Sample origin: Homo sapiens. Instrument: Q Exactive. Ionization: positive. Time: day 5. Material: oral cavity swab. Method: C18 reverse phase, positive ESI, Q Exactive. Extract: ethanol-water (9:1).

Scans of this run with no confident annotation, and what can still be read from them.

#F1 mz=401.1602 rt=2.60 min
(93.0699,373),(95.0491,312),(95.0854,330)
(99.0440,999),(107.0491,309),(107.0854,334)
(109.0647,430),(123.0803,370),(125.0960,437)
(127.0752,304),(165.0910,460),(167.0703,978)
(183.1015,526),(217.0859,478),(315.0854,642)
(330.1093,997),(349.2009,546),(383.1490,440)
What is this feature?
Ion formula probably C22H25O7+. This scan alone may not settle the call. Estimated probability 0.86.
Peak assignments: 93.0699 C7H9+; 95.0491 C6H7O+; 95.0854 C7H11+; 99.0440 C5H7O2+; 107.0491 C7H7O+; 107.0854 C8H11+; 109.0647 C7H9O+; 127.0752 C7H11O2+; 165.0910 C10H13O2+; 167.0703 C9H11O3+; 183.1015 C10H15O3+; 217.0859 C13H13O3+; 315.0854 C17H15O6+ (loss of C5H10O); 330.1093 C18H18O6+•; 383.1490 C22H23O6+ (loss of H2O)

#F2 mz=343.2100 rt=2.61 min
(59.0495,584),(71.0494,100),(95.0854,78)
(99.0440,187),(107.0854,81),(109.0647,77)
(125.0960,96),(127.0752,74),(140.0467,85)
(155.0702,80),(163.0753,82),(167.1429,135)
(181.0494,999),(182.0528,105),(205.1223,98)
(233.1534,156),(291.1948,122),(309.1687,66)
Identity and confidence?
Ion C18H31O6+, likely [M+H]+ of C18H30O6; structure open. Estimated probability 0.78.
Peak assignments: 59.0495 C3H7O+; 71.0494 C4H7O+; 95.0854 C7H11+; 99.0440 C5H7O2+; 107.0854 C8H11+; 109.0647 C7H9O+; 127.0752 C7H11O2+; 155.0702 C8H11O3+; 163.0753 C10H11O2+; 167.1429 C11H19O+; 181.0494 C9H9O4+; 233.1534 C15H21O2+; 309.1687 C17H25O5+ (loss of CH6O)

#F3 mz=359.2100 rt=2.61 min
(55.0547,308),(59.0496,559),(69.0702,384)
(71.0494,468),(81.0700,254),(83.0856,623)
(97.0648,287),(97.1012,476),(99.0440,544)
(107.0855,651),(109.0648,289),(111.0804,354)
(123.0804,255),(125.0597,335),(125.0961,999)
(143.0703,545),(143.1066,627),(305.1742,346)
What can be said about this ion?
By mass alone: 107.0855 C8H11+, 97.1012 C7H13+, 83.0856 C6H11+, 81.0700 C6H9+, 69.0702 C5H9+, 59.0496 C3H7O+, 55.0547 C4H7+.

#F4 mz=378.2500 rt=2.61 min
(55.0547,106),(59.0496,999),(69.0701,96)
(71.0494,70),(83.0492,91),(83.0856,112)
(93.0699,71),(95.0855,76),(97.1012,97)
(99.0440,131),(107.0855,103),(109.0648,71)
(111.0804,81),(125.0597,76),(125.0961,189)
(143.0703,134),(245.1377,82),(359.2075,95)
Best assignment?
Ion C18H36NO7+, likely [M+NH4]+ of C18H32O7; structure open. Estimated probability 0.86.
Peak assignments: 55.0547 C4H7+; 59.0496 C3H7O+; 69.0701 C5H9+; 71.0494 C4H7O+; 83.0492 C5H7O+; 83.0856 C6H11+; 93.0699 C7H9+; 95.0855 C7H11+; 97.1012 C7H13+; 99.0440 C5H7O2+; 107.0855 C8H11+; 109.0648 C7H9O+; 111.0804 C7H11O+; 125.0597 C7H9O2+; 143.0703 C7H11O3+; 245.1377 C12H21O5+

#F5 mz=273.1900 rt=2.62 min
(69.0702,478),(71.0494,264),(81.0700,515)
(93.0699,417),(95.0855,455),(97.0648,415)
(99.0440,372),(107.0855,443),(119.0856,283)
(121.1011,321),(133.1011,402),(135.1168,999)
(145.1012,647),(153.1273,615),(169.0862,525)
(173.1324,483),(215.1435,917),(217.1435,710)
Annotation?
Ion formula probably C14H26NO4+. The selected precursor is its M+1 isotope peak. Estimated probability 0.60.

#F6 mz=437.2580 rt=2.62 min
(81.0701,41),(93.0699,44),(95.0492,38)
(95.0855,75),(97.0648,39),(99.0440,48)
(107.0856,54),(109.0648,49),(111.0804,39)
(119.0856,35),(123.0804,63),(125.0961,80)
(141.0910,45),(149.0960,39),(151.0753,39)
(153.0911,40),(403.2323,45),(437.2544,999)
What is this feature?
Tentative formulas, best first: C22H37N4O3S+, score 0.12. By mass alone: 119.0856 C9H11+, 107.0856 C8H11+, 95.0855 C7H11+, 93.0699 C7H9+, 81.0701 C6H9+.

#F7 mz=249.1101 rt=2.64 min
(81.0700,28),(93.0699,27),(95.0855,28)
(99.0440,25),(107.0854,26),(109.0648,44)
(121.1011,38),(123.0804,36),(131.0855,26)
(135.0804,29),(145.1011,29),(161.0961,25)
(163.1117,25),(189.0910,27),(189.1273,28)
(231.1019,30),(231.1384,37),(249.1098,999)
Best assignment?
Ion C12H18NaO4+, likely [M+Na]+ of C12H18O4; structure open. Estimated probability 0.86.
Peak assignments: 81.0700 C6H9+; 93.0699 C7H9+; 95.0855 C7H11+; 99.0440 C5H7O2+; 107.0854 C8H11+; 109.0648 C7H9O+; 131.0855 C10H11+; 145.1011 C11H13+; 161.0961 C11H13O+ (loss of CH5NaO3); 163.1117 C11H15O+ (loss of CH3NaO3); 189.0910 C12H13O2+ (loss of H5NaO2); 249.1098 C12H18NaO4+ precursor

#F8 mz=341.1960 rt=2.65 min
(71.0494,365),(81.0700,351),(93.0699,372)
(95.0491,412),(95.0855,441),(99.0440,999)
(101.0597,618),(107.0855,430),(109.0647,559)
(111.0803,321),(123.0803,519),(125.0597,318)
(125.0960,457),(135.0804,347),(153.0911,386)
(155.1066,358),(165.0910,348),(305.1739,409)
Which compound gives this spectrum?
The ion is C18H29O6+. This scan alone may not settle the call. Estimated probability 0.94.
Peak assignments: 71.0494 C4H7O+; 81.0700 C6H9+; 93.0699 C7H9+; 95.0491 C6H7O+; 95.0855 C7H11+; 99.0440 C5H7O2+; 101.0597 C5H9O2+; 107.0855 C8H11+; 109.0647 C7H9O+; 111.0803 C7H11O+; 125.0597 C7H9O2+; 153.0911 C9H13O2+; 155.1066 C9H15O2+; 165.0910 C10H13O2+; 305.1739 C18H25O4+ (loss of 2 H2O)

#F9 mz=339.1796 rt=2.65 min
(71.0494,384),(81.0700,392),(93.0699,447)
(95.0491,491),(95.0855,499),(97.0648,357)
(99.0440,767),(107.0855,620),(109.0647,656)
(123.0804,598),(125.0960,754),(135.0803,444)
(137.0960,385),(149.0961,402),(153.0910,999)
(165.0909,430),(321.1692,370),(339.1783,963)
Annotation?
The ion is C18H27O6+. This scan alone may not settle the call. Estimated probability 0.93.
Peak assignments: 71.0494 C4H7O+; 81.0700 C6H9+; 93.0699 C7H9+; 95.0491 C6H7O+; 95.0855 C7H11+; 97.0648 C6H9O+; 99.0440 C5H7O2+; 107.0855 C8H11+; 109.0647 C7H9O+; 137.0960 C9H13O+; 149.0961 C10H13O+; 153.0910 C9H13O2+; 165.0909 C10H13O2+; 321.1692 C18H25O5+ (loss of H2O); 339.1783 C18H27O6+ precursor

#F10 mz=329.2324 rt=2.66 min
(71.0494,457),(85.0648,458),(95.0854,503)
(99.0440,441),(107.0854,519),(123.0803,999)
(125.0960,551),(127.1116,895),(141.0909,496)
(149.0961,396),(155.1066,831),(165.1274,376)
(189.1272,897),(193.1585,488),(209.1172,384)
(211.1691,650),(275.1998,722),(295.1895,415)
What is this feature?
Ion C18H33O5+, likely [M+H]+ of C18H32O5; structure open. Estimated probability 0.84.
Peak assignments: 71.0494 C4H7O+; 85.0648 C5H9O+; 95.0854 C7H11+; 99.0440 C5H7O2+; 107.0854 C8H11+; 127.1116 C8H15O+; 141.0909 C8H13O2+; 149.0961 C10H13O+; 155.1066 C9H15O2+; 165.1274 C11H17O+; 193.1585 C13H21O+; 211.1691 C13H23O2+; 275.1998 C18H27O2+ (loss of 3 H2O); 295.1895 C17H27O4+ (loss of CH6O)

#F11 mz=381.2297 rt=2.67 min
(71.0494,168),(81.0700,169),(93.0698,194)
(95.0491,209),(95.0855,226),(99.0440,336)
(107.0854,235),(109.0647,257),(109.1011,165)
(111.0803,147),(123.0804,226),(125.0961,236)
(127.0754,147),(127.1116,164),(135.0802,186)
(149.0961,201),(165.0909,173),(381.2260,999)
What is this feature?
Ion formula probably C21H33O6+. Estimated probability 0.74.
Peak assignments: 71.0494 C4H7O+; 81.0700 C6H9+; 93.0698 C7H9+; 95.0491 C6H7O+; 95.0855 C7H11+; 99.0440 C5H7O2+; 107.0854 C8H11+; 109.0647 C7H9O+; 109.1011 C8H13+; 111.0803 C7H11O+; 127.0754 C7H11O2+; 127.1116 C8H15O+; 149.0961 C10H13O+; 165.0909 C10H13O2+; 381.2260 C21H33O6+ precursor

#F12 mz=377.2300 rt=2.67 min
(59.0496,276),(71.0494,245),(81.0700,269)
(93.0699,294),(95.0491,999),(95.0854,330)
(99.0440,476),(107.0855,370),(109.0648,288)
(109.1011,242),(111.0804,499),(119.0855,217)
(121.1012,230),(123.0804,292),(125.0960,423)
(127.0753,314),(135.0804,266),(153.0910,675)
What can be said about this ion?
Ion formula probably C22H33O5+. Another ion of the same compound would help confirm this. Estimated probability 0.71.
Peak assignments: 59.0496 C3H7O+; 71.0494 C4H7O+; 81.0700 C6H9+; 93.0699 C7H9+; 95.0491 C6H7O+; 95.0854 C7H11+; 99.0440 C5H7O2+; 107.0855 C8H11+; 109.0648 C7H9O+; 109.1011 C8H13+; 111.0804 C7H11O+; 119.0855 C9H11+; 127.0753 C7H11O2+; 153.0910 C9H13O2+

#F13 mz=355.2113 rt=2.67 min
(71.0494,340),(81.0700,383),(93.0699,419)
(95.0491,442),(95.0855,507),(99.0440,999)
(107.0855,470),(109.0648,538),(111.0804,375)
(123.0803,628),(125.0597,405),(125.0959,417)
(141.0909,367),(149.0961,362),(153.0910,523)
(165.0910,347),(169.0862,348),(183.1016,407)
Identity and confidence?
Ion formula probably C19H31O6+. This scan alone may not settle the call. Estimated probability 0.77.
Peak assignments: 71.0494 C4H7O+; 81.0700 C6H9+; 93.0699 C7H9+; 95.0491 C6H7O+; 95.0855 C7H11+; 99.0440 C5H7O2+; 107.0855 C8H11+; 109.0648 C7H9O+; 111.0804 C7H11O+; 125.0597 C7H9O2+; 141.0909 C8H13O2+; 149.0961 C10H13O+; 153.0910 C9H13O2+; 165.0910 C10H13O2+; 169.0862 C9H13O3+; 183.1016 C10H15O3+

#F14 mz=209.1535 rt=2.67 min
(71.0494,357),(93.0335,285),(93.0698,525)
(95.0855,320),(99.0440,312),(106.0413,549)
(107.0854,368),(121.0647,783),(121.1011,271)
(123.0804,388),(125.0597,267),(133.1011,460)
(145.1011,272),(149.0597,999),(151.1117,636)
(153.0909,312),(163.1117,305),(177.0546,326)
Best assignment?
Ion C13H21O2+, likely [M+H]+ of C13H20O2; structure open. Estimated probability 0.81.
Ranked candidates for C13H20O2 [M+H]+: CC(=O)C=CC12OC1(C)CCCC2(C)C 0.10; hydroxy-beta-ionone, CC(=O)C=CC1=C(C)CC(O)CC1(C)C 0.06; not listed 0.84
Peak assignments: 71.0494 C4H7O+; 93.0335 C6H5O+; 93.0698 C7H9+; 95.0855 C7H11+; 99.0440 C5H7O2+; 106.0413 C7H6O+•; 107.0854 C8H11+; 121.0647 C8H9O+ (loss of C5H12O); 125.0597 C7H9O2+ (loss of C6H12); 133.1011 C10H13+ (loss of C3H8O2); 145.1011 C11H13+ (loss of C2H8O2); 151.1117 C10H15O+ (loss of C3H6O); 153.0909 C9H13O2+ (loss of C4H8); 163.1117 C11H15O+ (loss of C2H6O)

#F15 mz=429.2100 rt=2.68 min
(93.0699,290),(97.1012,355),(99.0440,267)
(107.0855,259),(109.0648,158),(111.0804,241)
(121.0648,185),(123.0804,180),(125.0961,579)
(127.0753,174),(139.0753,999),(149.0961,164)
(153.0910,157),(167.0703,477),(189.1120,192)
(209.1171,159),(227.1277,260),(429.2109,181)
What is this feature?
Ion formula probably C21H33O9+. This scan alone may not settle the call. Estimated probability 0.89.
Peak assignments: 93.0699 C7H9+; 97.1012 C7H13+; 99.0440 C5H7O2+; 107.0855 C8H11+; 109.0648 C7H9O+; 111.0804 C7H11O+; 121.0648 C8H9O+; 127.0753 C7H11O2+; 139.0753 C8H11O2+; 149.0961 C10H13O+; 153.0910 C9H13O2+; 167.0703 C9H11O3+; 189.1120 C9H17O4+; 209.1171 C12H17O3+; 227.1277 C12H19O4+; 429.2109 C21H33O9+ precursor
